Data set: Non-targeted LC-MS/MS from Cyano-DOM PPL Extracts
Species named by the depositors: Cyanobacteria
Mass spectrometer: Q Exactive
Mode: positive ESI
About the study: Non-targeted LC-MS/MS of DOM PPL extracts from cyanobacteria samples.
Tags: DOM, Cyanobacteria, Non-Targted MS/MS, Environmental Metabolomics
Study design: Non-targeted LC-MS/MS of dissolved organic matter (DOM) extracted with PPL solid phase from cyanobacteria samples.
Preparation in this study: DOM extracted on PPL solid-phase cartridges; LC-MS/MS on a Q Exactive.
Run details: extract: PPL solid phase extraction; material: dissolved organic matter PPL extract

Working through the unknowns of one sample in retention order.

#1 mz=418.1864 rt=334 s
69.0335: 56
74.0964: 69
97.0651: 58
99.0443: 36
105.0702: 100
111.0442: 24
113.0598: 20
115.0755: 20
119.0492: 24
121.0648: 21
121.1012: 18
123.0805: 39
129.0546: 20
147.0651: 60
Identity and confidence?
Best ion formula, uncertain: C22H28NO7+. Confidence 0.52.
Annotated peaks: 69.0335 C4H5O+; 97.0651 C6H9O+; 99.0443 C5H7O2+; 105.0702 C8H9+; 111.0442 C6H7O2+; 113.0598 C6H9O2+; 115.0755 C6H11O2+; 119.0492 C8H7O+; 121.0648 C8H9O+; 121.1012 C9H13+; 123.0805 C8H11O+; 129.0546 C6H9O3+; 147.0651 C6H11O4+

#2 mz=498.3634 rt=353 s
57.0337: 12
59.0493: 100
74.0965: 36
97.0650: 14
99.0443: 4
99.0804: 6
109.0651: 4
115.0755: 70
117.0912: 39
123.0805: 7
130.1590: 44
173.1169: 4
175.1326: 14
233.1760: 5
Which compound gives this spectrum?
The ion is C24H52NO9+. A better scan would help confirm this. Confidence 0.92.
Annotated peaks: 57.0337 C3H5O+; 59.0493 C3H7O+; 97.0650 C6H9O+; 99.0443 C5H7O2+; 99.0804 C6H11O+; 109.0651 C7H9O+; 115.0755 C6H11O2+; 117.0912 C6H13O2+; 123.0805 C8H11O+; 173.1169 C9H17O3+; 175.1326 C9H19O3+; 233.1760 C12H25O4+

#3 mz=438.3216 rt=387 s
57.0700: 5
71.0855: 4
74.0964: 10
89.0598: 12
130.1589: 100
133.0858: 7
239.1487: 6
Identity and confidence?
Best ion formula, uncertain: C25H44NO5+. This spectrum alone may not be enough to confirm it. Confidence 0.68.
Annotated peaks: 57.0700 C4H9+; 71.0855 C5H11+; 74.0964 C4H12N+; 130.1589 C8H20N+

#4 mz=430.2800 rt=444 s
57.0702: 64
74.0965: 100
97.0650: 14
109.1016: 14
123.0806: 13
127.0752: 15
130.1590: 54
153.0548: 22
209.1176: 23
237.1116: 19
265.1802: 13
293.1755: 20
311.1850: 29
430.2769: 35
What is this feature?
Best ion formula, uncertain: C22H40NO7+. Confidence 0.72.
Annotated peaks: 57.0702 C4H9+; 97.0650 C6H9O+; 109.1016 C8H13+; 123.0806 C8H11O+; 127.0752 C7H11O2+; 153.0548 C8H9O3+; 209.1176 C12H17O3+; 265.1802 C16H25O3+ (loss of C6H15NO4); 311.1850 C17H27O5+ (loss of C5H13NO2); 430.2769 precursor

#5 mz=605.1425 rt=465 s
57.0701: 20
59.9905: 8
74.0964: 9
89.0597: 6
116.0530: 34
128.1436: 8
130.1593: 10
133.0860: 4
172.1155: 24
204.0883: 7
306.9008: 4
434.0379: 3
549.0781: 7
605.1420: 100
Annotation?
Precursor loses C4H8 to 549.0781. Small ions: 130.1593 C8H20N+, 128.1436 C8H18N+, 89.0597 C4H9O2+, 74.0964 C4H12N+, 57.0701 C4H9+. Commonly read as 89.0597 (polyethylene glycol unit), though other structures fit.

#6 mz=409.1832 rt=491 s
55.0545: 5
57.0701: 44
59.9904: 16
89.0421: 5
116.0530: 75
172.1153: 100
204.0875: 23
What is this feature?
Small ions: 57.0701 C4H9+, 55.0545 C4H7+.

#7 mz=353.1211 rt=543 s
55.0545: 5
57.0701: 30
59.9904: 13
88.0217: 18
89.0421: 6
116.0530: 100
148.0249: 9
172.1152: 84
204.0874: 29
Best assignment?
Small ions: 57.0701 C4H9+, 55.0545 C4H7+.

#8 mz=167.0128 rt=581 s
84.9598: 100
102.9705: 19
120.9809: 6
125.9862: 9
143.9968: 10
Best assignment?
Probably not a sample metabolite as such: calcium adduct ion, CaC5H7N2O2+. Confidence 0.89.
